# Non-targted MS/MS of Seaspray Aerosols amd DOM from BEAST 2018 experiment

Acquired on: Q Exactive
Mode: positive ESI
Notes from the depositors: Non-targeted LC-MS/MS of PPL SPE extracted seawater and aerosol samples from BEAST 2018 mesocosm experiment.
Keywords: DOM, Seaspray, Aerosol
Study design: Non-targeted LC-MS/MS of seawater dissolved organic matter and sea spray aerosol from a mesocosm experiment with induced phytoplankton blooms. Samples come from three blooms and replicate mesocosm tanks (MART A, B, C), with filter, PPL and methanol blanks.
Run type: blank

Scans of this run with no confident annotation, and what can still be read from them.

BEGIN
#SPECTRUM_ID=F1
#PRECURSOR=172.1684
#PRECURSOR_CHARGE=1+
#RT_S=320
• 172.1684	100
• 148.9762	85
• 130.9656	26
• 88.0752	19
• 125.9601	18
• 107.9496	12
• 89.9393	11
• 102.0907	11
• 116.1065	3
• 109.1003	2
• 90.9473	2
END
C10H22NO+; most likely C10H21NO as [M+H]+. No structure assigned. Much of the strong signal is not assigned to this ion.

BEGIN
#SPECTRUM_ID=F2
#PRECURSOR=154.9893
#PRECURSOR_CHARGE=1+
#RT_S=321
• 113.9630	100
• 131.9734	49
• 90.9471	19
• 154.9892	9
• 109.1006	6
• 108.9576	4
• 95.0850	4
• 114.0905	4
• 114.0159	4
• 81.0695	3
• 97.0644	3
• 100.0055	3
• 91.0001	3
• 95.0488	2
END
Reads as iron adduct ion (FeC4H7N2O+).

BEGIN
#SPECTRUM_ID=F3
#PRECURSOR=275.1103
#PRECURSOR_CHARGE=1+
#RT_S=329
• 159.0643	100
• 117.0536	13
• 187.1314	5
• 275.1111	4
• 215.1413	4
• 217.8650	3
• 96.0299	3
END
Best ion formula, uncertain: C12H19O7+.
Peak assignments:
- 117.0536 = C5H9O3+
- 159.0643 = C7H11O4+
- 187.1314 = C10H19O3+ (C2O4 lost)
- 275.1111 = C12H19O7+ precursor
Chance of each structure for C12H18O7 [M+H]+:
- 2,3-diacetyloxypropyl 4-oxopentanoate, CC(=O)CCC(=O)OCC(COC(C)=O)OC(C)=O: 25%
- CC(=O)CCC(=O)OC(COC(C)=O)COC(C)=O (in silico): 9%
- other: 66%

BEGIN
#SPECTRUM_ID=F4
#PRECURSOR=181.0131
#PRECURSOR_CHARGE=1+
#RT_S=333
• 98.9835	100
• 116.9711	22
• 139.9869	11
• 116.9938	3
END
Likely inorganic or metal-containing ion.

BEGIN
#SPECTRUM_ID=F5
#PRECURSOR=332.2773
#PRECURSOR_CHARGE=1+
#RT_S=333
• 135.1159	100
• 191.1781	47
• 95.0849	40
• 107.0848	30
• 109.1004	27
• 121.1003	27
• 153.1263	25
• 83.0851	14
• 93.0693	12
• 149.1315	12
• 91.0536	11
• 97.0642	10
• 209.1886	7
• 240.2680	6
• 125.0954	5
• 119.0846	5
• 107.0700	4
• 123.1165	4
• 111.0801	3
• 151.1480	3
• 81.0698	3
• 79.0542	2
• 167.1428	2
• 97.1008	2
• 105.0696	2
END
C18H38NO4+; most likely C18H34O4 as [M+NH4]+. No structure assigned.
Peak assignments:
- 83.0851 = C6H11+
- 91.0536 = C7H7+
- 93.0693 = C7H9+
- 95.0849 = C7H11+
- 97.0642 = C6H9O+
- 107.0700 = C4H11O3+
- 107.0848 = C8H11+
- 109.1004 = C8H13+
- 119.0846 = C9H11+
- 121.1003 = C9H13+
- 125.0954 = C8H13O+
- 135.1159 = C10H15+
- 149.1315 = C11H17+
- 153.1263 = C10H17O+
- 240.2680 = C16H34N+ (C2H4O4 lost)
Chance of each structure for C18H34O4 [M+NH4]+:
- CC(C)CC(C)(C#CC(C)(CC(C)C)OCCO)OCCO: 29%
- other: 71%

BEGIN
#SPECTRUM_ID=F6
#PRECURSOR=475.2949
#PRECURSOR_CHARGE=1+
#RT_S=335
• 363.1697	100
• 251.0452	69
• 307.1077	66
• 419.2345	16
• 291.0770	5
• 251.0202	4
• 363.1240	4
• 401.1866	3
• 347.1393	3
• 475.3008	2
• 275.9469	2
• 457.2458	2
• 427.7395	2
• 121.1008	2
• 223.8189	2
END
Tentatively bis(2,4-ditert-butylphenyl) hydrogen phosphate, CC(C)(C)c1ccc(OP(=O)(O)Oc2ccc(C(C)(C)C)cc2C(C)(C)C)c(C(C)(C)C)c1 (C28H43O4P, [M+H]+). Likely class: Organic phosphoric acids and derivatives.
Peak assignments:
- 251.0452 = C12H12O4P+
- 291.0770 = C15H16O4P+
- 307.1077 = C16H20O4P+
- 363.1697 = C20H28O4P+
Chance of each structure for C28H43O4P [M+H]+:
- bis(2,4-ditert-butylphenyl) hydrogen phosphate, CC(C)(C)c1ccc(OP(=O)(O)Oc2ccc(C(C)(C)C)cc2C(C)(C)C)c(C(C)(C)C)c1: 59%
- other: 41%

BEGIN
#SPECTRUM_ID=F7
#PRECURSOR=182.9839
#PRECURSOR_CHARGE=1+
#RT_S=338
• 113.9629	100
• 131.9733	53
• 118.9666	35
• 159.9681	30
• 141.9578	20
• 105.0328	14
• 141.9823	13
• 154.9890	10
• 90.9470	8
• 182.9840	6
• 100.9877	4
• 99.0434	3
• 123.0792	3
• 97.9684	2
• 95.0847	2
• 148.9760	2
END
Likely inorganic or metal-containing ion. This scan alone may not settle the call.

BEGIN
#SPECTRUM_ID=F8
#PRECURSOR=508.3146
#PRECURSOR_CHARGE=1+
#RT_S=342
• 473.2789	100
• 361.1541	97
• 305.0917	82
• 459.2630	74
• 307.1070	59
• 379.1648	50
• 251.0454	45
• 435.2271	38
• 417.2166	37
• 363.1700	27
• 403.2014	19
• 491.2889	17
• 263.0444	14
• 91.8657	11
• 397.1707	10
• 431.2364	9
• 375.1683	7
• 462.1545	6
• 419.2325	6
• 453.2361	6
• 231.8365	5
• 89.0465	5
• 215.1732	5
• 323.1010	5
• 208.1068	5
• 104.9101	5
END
Mass differences fit NH3 to 491.2889, H2O + NH3 to 473.2789.
